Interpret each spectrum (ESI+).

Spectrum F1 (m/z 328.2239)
104.0533 47
116.0716 999 C5H10NO2+
129.0613 52
185.0783 60
185.1665 594
186.1695 103
213.1600 767 C11H21N2O2+ (C5H9NO2 lost)
214.1678 118
219.1221 48
229.1541 190 C11H21N2O3+ (C5H9NO lost)
230.1558 92
286.2881 60
326.0280 77
328.2276 324
Call: Tentatively Ile-Val-Pro, CCC(C)C(N)C(=O)NC(C(=O)N1CCCC1C(=O)O)C(C)C or a related isomer (C16H29N3O4, [M+H]+). Likely class: Carboxylic acids and derivatives. Estimated probability 0.50. It comes off at 2.2 min.
Candidates for C16H29N3O4 [M+H]+, with the chance of each: Val-Ile-Pro, CCC(C)C(NC(=O)C(N)C(C)C)C(=O)N1CCCC1C(=O)O, p=0.04; Val-Leu-Pro, CC(C)CC(NC(=O)C(N)C(C)C)C(=O)N1CCCC1C(=O)O, p=0.04; Ile-Val-Pro, CCC(C)C(N)C(=O)NC(C(=O)N1CCCC1C(=O)O)C(C)C, p=0.03; not listed, p=0.89

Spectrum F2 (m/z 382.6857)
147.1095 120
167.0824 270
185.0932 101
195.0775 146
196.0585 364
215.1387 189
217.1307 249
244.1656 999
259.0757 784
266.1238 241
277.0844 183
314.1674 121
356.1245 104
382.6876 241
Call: Unassigned. It comes off at 2.2 min.

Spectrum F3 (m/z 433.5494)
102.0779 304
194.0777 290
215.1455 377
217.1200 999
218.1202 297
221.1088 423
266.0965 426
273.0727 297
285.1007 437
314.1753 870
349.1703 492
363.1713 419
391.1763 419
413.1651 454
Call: Unknown. It comes off at 2.2 min.

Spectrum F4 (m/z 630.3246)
99.0432 52 C5H7O2+
181.0990 62 C14H13+
186.1274 47 C13H16N+
227.1012 54
229.1281 52 C9H17N4O3+
240.1329 154 C11H18N3O3+
244.1309 825
245.1322 165
314.1578 51
369.1960 53 C13H29N4O8+
387.1626 51
387.2016 123
415.2236 70
630.3231 999 C30H44N7O8+ precursor
Call: Ion C30H44N7O8+, likely [M+H]+ of C30H43N7O8; structure open. Likely class: Polypeptides. A better scan would help confirm this. Estimated probability 0.92. It comes off at 2.3 min.
Candidates for C30H43N7O8 [M+H]+, with the chance of each: NCCCCC(NC(=O)C1CCC(=O)N1)C(=O)NC(Cc1ccccc1)C(=O)N1CCCC1C(=O)NC(CCC(N)=O)C(=O)O (in silico), p=0.21; not listed, p=0.79

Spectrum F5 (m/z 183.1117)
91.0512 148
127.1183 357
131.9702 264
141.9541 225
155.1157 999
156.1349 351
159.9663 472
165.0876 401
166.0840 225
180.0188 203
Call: Losses from the precursor: NH3 to 166.0840, CO to 155.1157. It comes off at 2.4 min.

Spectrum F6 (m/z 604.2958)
169.1332 166 C9H17N2O+
187.0831 79
197.1277 74 C10H17N2O2+
203.1030 68 C8H15N2O4+
227.1025 280 C10H15N2O4+
233.1299 75
261.1234 251
262.1240 122
326.1724 261
327.1618 66
441.2306 123
442.2332 72 C24H32N3O5+ (C5H10N2O4 lost)
489.2348 215 C24H33N4O7+ (C5H9NO2 lost)
604.2970 999 C29H42N5O9+ precursor
Call: Best ion formula, uncertain: C29H42N5O9+. Estimated probability 0.58. It comes off at 2.4 min.
Candidates for C29H41N5O9 [M+H]+, with the chance of each: beta-casochemotide-1, CC(C)C(NC(=O)C1CCCN1C(=O)C(N)Cc1ccc(O)cc1)C(=O)NC(CCC(=O)O)C(=O)N1CCCC1C(=O)O, p=0.20; not listed, p=0.80

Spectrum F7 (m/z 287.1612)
108.0534 44
112.0863 48
116.0706 999 C5H10NO2+ (C8H13NO3 lost)
117.0751 50
120.0813 110 C8H10N+ (C5H13NO5 lost)
129.1127 50
169.0991 52
186.1444 104
197.0919 77 C9H13N2O3+ (C4H10O2 lost)
214.1045 71 C10H16NO4+ (C3H7NO lost)
214.1303 301
245.1129 45 C10H17N2O5+ (C3H6 lost)
249.2542 47
285.2870 54
Call: Best ion formula, uncertain: C13H23N2O5+. A better scan would help confirm this. Estimated probability 0.73. It comes off at 2.4 min.

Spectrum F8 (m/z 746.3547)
86.0938 73
217.1335 216 C13H17N2O+
226.1552 56 C11H20N3O2+
244.1226 120
244.1697 366
256.1706 56
259.0734 136
283.1018 54
340.2193 63
475.2022 96
488.2910 64
682.3524 79
744.2861 58
746.3559 999 C35H52N7O9S+ precursor
Call: Ion C35H52N7O9S+, likely [M+H]+ of C35H51N7O9S; structure open. A better scan would help confirm this. Estimated probability 0.82. It comes off at 2.5 min.
Candidates for C35H51N7O9S [M+H]+, with the chance of each: CS(=O)CCC(NC(=O)C1CCC(=O)N1)C(=O)N1CCCC1C(=O)NC(Cc1ccccc1)C(=O)N1CCCC1C(=O)NC(CCCCN)C(=O)O (in silico), p=0.18; not listed, p=0.82

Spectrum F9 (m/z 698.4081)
217.1240 191
295.1852 130
312.1588 128
312.1924 373
313.1928 249
315.1875 126
318.1662 239
413.2230 128
482.2963 612
510.2840 116
528.2822 150 C26H42NO10+ (C6H14N6 lost)
529.3050 277
696.3097 142
698.4062 999 C32H56N7O10+ precursor
Call: Ion C32H56N7O10+, likely [M+H]+ of C32H55N7O10; structure open. Likely class: Polypeptides. A better scan would help confirm this. Estimated probability 0.89. It comes off at 2.5 min.

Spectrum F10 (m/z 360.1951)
137.0807 102 C5H13O4+
143.1249 94
157.1311 100
163.1038 102
181.0929 211
217.1385 121
229.1040 159
229.1526 770 C11H21N2O3+ (C8H5NO lost)
230.1665 93
253.1328 93 C16H17N2O+ (C3H9NO3 lost)
267.1311 87 C13H19N2O4+ (C6H7N lost)
312.2041 112
328.1509 154
360.1926 999 C19H26N3O4+ precursor
Call: Best ion formula, uncertain: C19H26N3O4+. A better scan would help confirm this. Estimated probability 0.66. It comes off at 2.5 min.
Candidates for C19H25N3O4 [M+H]+, with the chance of each: Pro-Phe-Pro, O=C(NC(Cc1ccccc1)C(=O)N1CCCC1C(=O)O)C1CCCN1, p=0.43; Phe-Pro-Pro, NC(Cc1ccccc1)C(=O)N1CCCC1C(=O)N1CCCC1C(=O)O, p=0.05; not listed, p=0.52

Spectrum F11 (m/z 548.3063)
115.9637 86
183.1488 101 C10H19N2O+
211.1211 61 C14H15N2+
227.0948 59
233.1321 165 C18H17+
235.1436 99 C13H19N2O2+
261.1217 227 C14H17N2O3+
286.1765 999
287.1828 154
342.2241 74
376.1855 193
473.2606 92 C26H37N2O6+ (CH5N3O lost)
546.3010 94
548.3121 243 C27H42N5O7+ precursor
Call: Ion C27H42N5O7+, likely [M+H]+ of C27H41N5O7; structure open. Likely class: Polypeptides. A better scan would help confirm this. Estimated probability 0.93. It comes off at 2.5 min.
Candidates for C27H41N5O7 [M+H]+, with the chance of each: CC(C)CC(NC(=O)C1CCCN1C(=O)C(NC(=O)C(N)Cc1ccc(O)cc1)C(C)C)C(=O)NCC(=O)O (in silico), p=0.08; CCC(C)C(NC(=O)C1CCCN1C(=O)C(NC(=O)C(N)Cc1ccc(O)cc1)C(C)C)C(=O)NCC(=O)O (in silico), p=0.03; not listed, p=0.89

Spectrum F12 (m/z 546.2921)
156.8966 104
183.1515 100
211.1447 89 C11H19N2O2+
233.1293 999
261.1208 616
262.1267 78
279.1349 231
286.1765 939
287.1790 166
376.1886 899
377.1934 212
431.2334 245
473.2737 100 C25H37N4O5+ (C2H3NO2 lost)
546.2925 401 C27H40N5O7+ precursor
Call: Ion C27H40N5O7+, likely [M+H]+ of C27H39N5O7; structure open. A better scan would help confirm this. Estimated probability 0.81. It comes off at 2.5 min.

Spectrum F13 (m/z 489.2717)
86.0967 115 C5H12N+
116.0705 112 C5H10NO2+
183.1458 155
209.0325 105
211.1497 136 C16H19+
216.1313 124 C9H18N3O3+
233.1311 272 C18H17+
244.1295 107
261.1253 155
279.1350 138
279.1689 109 C15H23N2O3+
280.1341 177 C18H18NO2+
314.0810 129
489.2715 999 C25H37N4O6+ precursor
Call: Tentatively CC(C)CC(N)C(=O)N1CCCC1C(=O)NC(Cc1ccc(O)cc1)C(=O)N1CCCC1C(=O)O or a related isomer (C25H36N4O6, [M+H]+). Likely class: Polypeptides. A better scan would help confirm this. Estimated probability 0.51. It comes off at 2.6 min.
Candidates for C25H36N4O6 [M+H]+, with the chance of each: CC(C)CC(N)C(=O)N1CCCC1C(=O)NC(Cc1ccc(O)cc1)C(=O)N1CCCC1C(=O)O, p=0.27; CCC(C)C(N)C(=O)N1CCCC1C(=O)NC(Cc1ccc(O)cc1)C(=O)N1CCCC1C(=O)O (in silico), p=0.04; not listed, p=0.69

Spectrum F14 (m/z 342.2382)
86.0963 57 C5H12N+
104.0516 57
184.1503 64
200.1362 83
211.1137 54
211.1454 130
216.2426 61
229.1550 999 C11H21N2O3+ (C6H11NO lost)
230.1247 55
230.1558 108
266.1198 69
296.9553 54
340.0344 54
342.2362 852 C17H32N3O4+ precursor
Call: Likely diprotin A, CCC(C)C(N)C(=O)N1CCCC1C(=O)NC(C(=O)O)C(C)CC or a close isomer (C17H31N3O4, [M+H]+). Likely class: Carboxylic acids and derivatives. A better scan would help confirm this. Estimated probability 0.87. It comes off at 2.6 min.
Candidates for C17H31N3O4 [M+H]+, with the chance of each: diprotin A, CCC(C)C(N)C(=O)N1CCCC1C(=O)NC(C(=O)O)C(C)CC, p=0.29; Leu-Pro-Ile, CCC(C)C(NC(=O)C1CCCN1C(=O)C(N)CC(C)C)C(=O)O, p=0.06; Ile-Pro-Leu, CCC(C)C(N)C(=O)N1CCCC1C(=O)NC(CC(C)C)C(=O)O, p=0.03; Leu-Pro-Leu, CC(C)CC(N)C(=O)N1CCCC1C(=O)NC(CC(C)C)C(=O)O, p=0.03; not listed, p=0.59

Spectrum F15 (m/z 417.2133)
155.0776 266
157.0737 193 C10H9N2+
215.1433 303 C15H19O+
216.1178 233
217.1199 211
229.1599 171 C16H21O+ (C5H8N4O4 lost)
243.1433 171 C10H19N4O3+ (C11H10O2 lost)
245.0902 157 C13H13N2O3+ (C8H16N2O2 lost)
251.0944 208
255.0659 999 C15H11O4+ (C6H18N4O lost)
256.1427 190 C15H18N3O+ (C6H11NO4 lost)
263.1389 292 C14H19N2O3+ (C7H10N2O2 lost)
302.1451 427
303.1247 150
Call: Ion C21H29N4O5+, likely [M+H]+ of C21H28N4O5; structure open. Likely class: Polypeptides. A better scan would help confirm this. Estimated probability 0.91. It comes off at 2.6 min.
Candidates for C21H28N4O5 [M+H]+, with the chance of each: NCC(=O)N1CCCC1C(=O)NC(Cc1ccccc1)C(=O)N1CCCC1C(=O)O (in silico), p=0.14; not listed, p=0.86

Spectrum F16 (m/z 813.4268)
183.1499 272 C10H19N2O+
211.1424 334
217.1135 218
244.1222 163 C5H18N5O6+
284.1954 132 C14H26N3O3+
312.1936 999
314.1790 138
389.2440 132
414.1624 152
428.1894 148
528.3099 507
569.3340 161
597.3180 144
813.4280 859 C36H61N8O13+ precursor
Call: Best ion formula, uncertain: C36H61N8O13+. A better scan would help confirm this. Estimated probability 0.61. It comes off at 2.6 min.

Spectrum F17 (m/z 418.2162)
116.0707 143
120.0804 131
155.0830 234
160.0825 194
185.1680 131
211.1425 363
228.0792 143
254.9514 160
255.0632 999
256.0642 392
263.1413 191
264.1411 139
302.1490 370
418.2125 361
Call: Ion C21H29N4O5+, likely [M+H]+ of C21H28N4O5; structure open. The selected precursor is its M+1 isotope peak. Estimated probability 0.80. It comes off at 2.6 min.

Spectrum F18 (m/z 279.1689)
86.0724 17
86.0978 277 C5H12N+ (C10H11NO3 lost)
93.0751 19
103.0556 67 C8H7+ (C7H16N2O3 lost)
109.0999 56 C8H13+ (C7H10N2O3 lost)
120.0811 415 C8H10N+ (C7H13NO3 lost)
166.0821 120
173.1266 45 C8H17N2O2+ (C7H6O lost)
181.0642 77
217.1087 58
244.1348 52 C15H18NO2+ (H2O + NH3 lost)
277.1539 21
279.1704 999 C15H23N2O3+ precursor
Call: Likely H-Leu-Phe-OH, CC(C)CC(N)C(=O)NC(Cc1ccccc1)C(=O)O or a close isomer (C15H22N2O3, [M+H]+). Likely class: Carboxylic acids and derivatives. Estimated probability 0.71. It comes off at 2.6 min.
Candidates for C15H22N2O3 [M+H]+, with the chance of each: H-Leu-Phe-OH, CC(C)CC(N)C(=O)NC(Cc1ccccc1)C(=O)O, p=0.50; H-Ile-Phe, CCC(C)C(N)C(=O)NC(Cc1ccccc1)C(=O)O, p=0.06; not listed, p=0.44

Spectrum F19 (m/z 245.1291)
105.0685 26 C8H9+ (C6H8N2O2 lost)
120.0837 30
154.0730 22
169.0866 23
172.1152 37
180.1019 19 C10H14NO2+ (C4H3N lost)
207.0477 33
217.0837 22
217.1040 37
217.1341 145 C13H17N2O+ (CO lost)
218.1041 30
218.1388 30
227.1271 32
245.1267 999 C14H17N2O2+ precursor
Call: Composition C14H17N2O2+; not identified further. A better scan would help confirm this. Estimated probability 0.95. It comes off at 2.7 min.
Candidates for C14H16N2O2 [M+H]+, with the chance of each: cyclo(L-Phe-D-Pro), O=C1NC(Cc2ccccc2)C(=O)N2CCCC12, p=0.34; not listed, p=0.66

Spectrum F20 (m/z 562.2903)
185.0928 126 C8H13N2O3+
203.1081 37
229.0977 36
229.1552 999 C11H21N2O3+
230.1557 72
272.1045 40
286.1722 48
300.1924 80
316.1353 79 C14H22NO7+
334.1378 66
336.1411 44
360.1953 118
361.2057 44
562.2894 461 C24H44N5O8S+ precursor
Call: Ion C24H44N5O8S+, likely [M+H]+ of C24H43N5O8S; structure open. Estimated probability 0.85. It comes off at 2.7 min.

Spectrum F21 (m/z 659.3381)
171.1139 83 C8H15N2O2+
217.1288 60 C8H17N4O3+
245.1137 999
246.1163 218
255.0598 56
268.1693 95 C18H22NO+
273.1603 79
392.2000 51 C16H30N3O8+
415.2280 86
484.2939 59
489.2379 396
490.2299 65 C23H32N5O7+ (C9H15NO2 lost)
560.2724 79 C27H38N5O8+ (C5H9NO lost)
659.3413 909 C32H47N6O9+ precursor
Call: Likely CC(NC(=O)C(N)C(C)C)C(=O)N1CCCC1C(=O)NC(Cc1ccccc1)C(=O)N1CCCC1C(=O)NC(CCC(=O)O)C(=O)O or a close isomer (C32H46N6O9, [M+H]+). Likely class: Carboxylic acids and derivatives. Estimated probability 0.75. It comes off at 2.7 min.
Candidates for C32H46N6O9 [M+H]+, with the chance of each: CC(NC(=O)C(N)C(C)C)C(=O)N1CCCC1C(=O)NC(Cc1ccccc1)C(=O)N1CCCC1C(=O)NC(CCC(=O)O)C(=O)O, p=0.75; not listed, p=0.25

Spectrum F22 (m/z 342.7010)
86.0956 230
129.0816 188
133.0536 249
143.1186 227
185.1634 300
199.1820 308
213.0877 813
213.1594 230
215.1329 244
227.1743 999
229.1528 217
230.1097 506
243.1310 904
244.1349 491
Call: Fragments with one fitting formula: 86.0956 C5H12N+. It comes off at 2.7 min.

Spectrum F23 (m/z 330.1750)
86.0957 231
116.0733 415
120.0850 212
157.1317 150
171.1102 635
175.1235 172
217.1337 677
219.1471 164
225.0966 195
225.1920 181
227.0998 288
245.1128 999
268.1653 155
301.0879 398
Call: Fragments with one fitting formula: 86.0957 C5H12N+. It comes off at 2.8 min.

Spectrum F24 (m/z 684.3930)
183.1224 72 C8H15N4O+
215.1419 133 C15H19O+
226.1205 110 C15H16NO+
230.1118 999
231.1158 215
243.1336 787
244.1327 147
329.1811 163
356.2166 252
357.2277 180
358.2153 77
455.2675 77 C18H39N4O9+
682.3312 95
684.3851 483 C31H54N7O10+ precursor
Call: Ion C31H54N7O10+, likely [M+H]+ of C31H53N7O10; structure open. Likely class: Carboxylic acids and derivatives. A better scan would help confirm this. Estimated probability 0.86. It comes off at 2.8 min.

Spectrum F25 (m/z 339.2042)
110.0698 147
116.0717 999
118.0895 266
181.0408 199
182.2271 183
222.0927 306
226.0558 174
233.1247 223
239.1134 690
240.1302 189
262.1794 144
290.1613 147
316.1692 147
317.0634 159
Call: Fragments with one fitting formula: 116.0717 C5H10NO2+. It comes off at 2.8 min.

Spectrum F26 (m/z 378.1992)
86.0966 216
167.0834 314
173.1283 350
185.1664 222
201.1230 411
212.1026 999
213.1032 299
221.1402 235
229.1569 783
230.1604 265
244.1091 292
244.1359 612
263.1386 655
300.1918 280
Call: Fragments with one fitting formula: 86.0966 C5H12N+. It comes off at 2.9 min.

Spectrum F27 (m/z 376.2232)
86.1031 45
116.0709 56 C5H10NO2+
185.1689 38
212.9880 45
213.1543 74
217.0876 38 C13H13O3+ (C7H17N3O lost)
217.1389 66
229.1181 41 C10H17N2O4+ (C10H13N lost)
229.1562 572
230.1566 61
245.1266 203 C14H17N2O2+ (C6H13NO2 lost)
263.1390 78
336.2260 41
376.2229 999 C20H30N3O4+ precursor
Call: Best ion formula, uncertain: C20H30N3O4+. Estimated probability 0.58. It comes off at 2.9 min.
Candidates for C20H29N3O4 [M+H]+, with the chance of each: Phe-Pro-Ile, CCC(C)C(NC(=O)C1CCCN1C(=O)C(N)Cc1ccccc1)C(=O)O, p=0.38; CC(C)C(NC(=O)C1CCN(C(=O)C(N)Cc2ccccc2)CC1)C(=O)O, p=0.07; not listed, p=0.55

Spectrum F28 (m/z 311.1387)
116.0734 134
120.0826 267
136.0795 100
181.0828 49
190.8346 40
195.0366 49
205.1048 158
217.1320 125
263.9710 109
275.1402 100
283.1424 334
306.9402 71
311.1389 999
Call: Best ion formula, uncertain: C18H19N2O3+. A better scan would help confirm this. It comes off at 2.9 min.

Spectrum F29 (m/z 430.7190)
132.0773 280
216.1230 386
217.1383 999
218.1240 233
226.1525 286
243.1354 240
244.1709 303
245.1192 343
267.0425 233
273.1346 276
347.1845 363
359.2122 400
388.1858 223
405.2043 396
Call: No annotation. It comes off at 3.0 min.

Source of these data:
Source: Staphylococcus aureus
Instrument: maXis
Material: bacterial isolate extract
Clinical group: atopic dermatitis
Extract: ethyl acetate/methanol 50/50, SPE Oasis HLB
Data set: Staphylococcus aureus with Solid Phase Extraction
Tags: metabolomics, LC-MS
Repository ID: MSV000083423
